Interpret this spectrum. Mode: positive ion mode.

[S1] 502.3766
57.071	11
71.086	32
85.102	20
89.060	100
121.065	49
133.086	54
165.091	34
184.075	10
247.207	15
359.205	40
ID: Tentatively CCCCCCCCCc1ccc(OCCOCCOCCOCCOCCOCCO)cc1 or a related isomer (C27H48O7, [M+NH4]+). Likely class: Benzene and substituted derivatives. Estimated probability 0.51. Eluted at 5.2 min.
Fragment ions: 57.071 = C4H9+; 71.086 = C5H11+; 85.102 = C6H13+; 121.065 = C8H9O+; 165.091 = C10H13O2+; 184.075 = C12H10NO+; 247.207 = C17H27O+; 359.205 = C18H31O7+
Structure candidates for C27H48O7 [M+NH4]+, most likely first: CCCCCCC(C)(C)c1ccc(OCCOCCOCCOCCOCCOCCO)cc1 (0.23); CCCCCCCCCc1ccc(OCCOCCOCCOCCOCCOCCO)cc1 (0.11); not listed (0.66)

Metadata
Mass spectrometer: Q Exactive
Preparation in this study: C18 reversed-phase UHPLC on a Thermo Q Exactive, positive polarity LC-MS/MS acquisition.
Run type: pooled QC
Method: C18 RP-UHPLC, positive mode, Q Exactive
Data set: ONR HumanStudy
